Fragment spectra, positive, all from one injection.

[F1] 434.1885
112.041 = 13 "C5H6NO2+"; 127.086 = 20 "C6H11N2O+"; 159.060 = 27 "C6H11N2OS+"
169.098 = 60 "C8H13N2O2+"; 183.113 = 14 "C9H15N2O2+"; 201.070 = 44
203.076 = 12; 215.086 = 12; 240.169 = 13
252.082 = 13; 257.196 = 15; 272.143 = 15
273.144 = 13; 323.159 = 26 "C12H27N4O2S2+ (loss of C5H5NO2)"; 392.178 = 25 "C15H30N5O3S2+ (loss of C2H2O)"
406.195 = 13 "C16H32N5O3S2+ (loss of CO)"; 416.175 = 16 "C17H30N5O3S2+ (loss of H2O)"; 434.188 = 100 "precursor"
Assignment: C17H32N5O4S2+; most likely C17H31N5O4S2 as [M+H]+. No structure assigned. A better scan would help confirm this. Eluted at 0.7 min.

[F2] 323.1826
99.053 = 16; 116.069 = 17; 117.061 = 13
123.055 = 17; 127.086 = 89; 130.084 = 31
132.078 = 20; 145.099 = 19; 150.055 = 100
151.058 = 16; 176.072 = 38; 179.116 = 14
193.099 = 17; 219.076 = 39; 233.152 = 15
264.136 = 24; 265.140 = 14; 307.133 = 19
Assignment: Not annotated. Eluted at 0.8 min.

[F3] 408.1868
91.053 = 14; 105.069 = 15; 116.071 = 14 "C5H10NO2+"
120.081 = 100; 121.088 = 29 "C5H13O3+"; 130.052 = 20
130.084 = 15; 133.059 = 15; 136.075 = 15
147.078 = 19; 147.110 = 16; 172.073 = 20
193.052 = 15; 202.081 = 17; 217.096 = 28
227.071 = 14; 235.097 = 15; 261.117 = 18 "C7H18N4NaO5+ (loss of C9H9NO)"
Assignment: C16H27N5NaO6+; most likely C16H27N5O6 as [M+Na]+. No structure assigned. Another ion of the same compound would help confirm this. Eluted at 0.8 min.

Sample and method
Source: Mus musculus
Mass spectrometer: impact
Study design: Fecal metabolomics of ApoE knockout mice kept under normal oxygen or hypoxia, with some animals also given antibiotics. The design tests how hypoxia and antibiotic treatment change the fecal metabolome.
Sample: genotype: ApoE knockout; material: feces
Title: ApoE-Knockout Mice Hypoxia Antibiotics
Keywords: Fecal, Mouse, Hypoxia
Accession: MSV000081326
